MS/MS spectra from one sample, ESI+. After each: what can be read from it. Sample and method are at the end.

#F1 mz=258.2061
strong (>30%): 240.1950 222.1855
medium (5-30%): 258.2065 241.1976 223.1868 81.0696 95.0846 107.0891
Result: Tentative composition C14H28NO3+. The call may need more than this one scan. RT 178 s.
Annotated peaks: 81.0696 = C6H9+ | 95.0846 = C7H11+ | 240.1950 = C14H26NO2+ (loss of H2O) | 258.2065 = C14H28NO3+ (precursor)

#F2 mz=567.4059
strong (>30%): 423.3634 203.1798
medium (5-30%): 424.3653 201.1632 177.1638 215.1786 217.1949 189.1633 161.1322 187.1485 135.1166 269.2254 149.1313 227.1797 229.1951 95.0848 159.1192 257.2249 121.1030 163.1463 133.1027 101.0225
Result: Fragments with one fitting formula: 161.1322 C12H17+, 149.1313 C11H17+, 135.1166 C10H15+, 101.0225 C4H5O3+, 95.0848 C7H11+. No formula scored well. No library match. RT 465 s.

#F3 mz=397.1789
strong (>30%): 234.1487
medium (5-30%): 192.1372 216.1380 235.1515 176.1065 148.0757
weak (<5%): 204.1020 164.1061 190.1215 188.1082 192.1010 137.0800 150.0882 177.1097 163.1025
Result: Tentative composition C19H29N2O5S+. Likely class: Carboxylic acids and derivatives. RT 217 s.
Annotated peaks: 148.0757 = C9H10NO+ | 164.1061 = C10H14NO+ | 176.1065 = C11H14NO+ | 192.1372 = C12H18NO+ | 216.1380 = C14H18NO+ | 234.1487 = C14H20NO2+

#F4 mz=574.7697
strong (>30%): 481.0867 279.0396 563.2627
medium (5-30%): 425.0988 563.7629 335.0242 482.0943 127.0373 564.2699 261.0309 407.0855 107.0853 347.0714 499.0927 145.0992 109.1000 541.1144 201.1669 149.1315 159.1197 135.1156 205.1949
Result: Fragments with one fitting formula: 149.1315 C11H17+, 135.1156 C10H15+, 109.1000 C8H13+, 107.0853 C8H11+. No formula scored well. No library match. RT 333 s.

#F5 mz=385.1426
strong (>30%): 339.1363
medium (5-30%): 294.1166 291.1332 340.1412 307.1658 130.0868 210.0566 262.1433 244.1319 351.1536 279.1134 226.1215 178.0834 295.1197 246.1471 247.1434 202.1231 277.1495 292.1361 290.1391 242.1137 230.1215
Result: Tentative composition C17H25N2O6S+. RT 178 s.
Annotated peaks: 210.0566 = C10H12NO2S+ | 226.1215 = C15H16NO+ | 244.1319 = C15H18NO2+ | 246.1471 = C15H20NO2+ | 247.1434 = C14H19N2O2+ | 262.1433 = C15H20NO3+ | 279.1134 = C14H19N2O2S+ | 291.1332 = C15H19N2O4+ (loss of C2H6O2S) | 339.1363 = C16H23N2O4S+ (loss of CH2O2) | 351.1536 = C17H23N2O6+ (loss of H2S)
Ranked candidates for C17H24N2O6S [M+H]+: CS(=O)(=O)c1ccc(CC(N)C(O)C(=O)NC2(C(=O)O)CCCC2)cc1: 0.34 | something else: 0.66

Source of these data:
Source: Mus musculus
Instrument: maXis
Preparation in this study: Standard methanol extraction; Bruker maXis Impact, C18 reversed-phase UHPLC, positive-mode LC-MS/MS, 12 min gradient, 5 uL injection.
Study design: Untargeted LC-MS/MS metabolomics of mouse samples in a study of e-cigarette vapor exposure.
Extract: methanol
Method: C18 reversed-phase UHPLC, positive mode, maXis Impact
Data set: SEED - - E-cig
Accession: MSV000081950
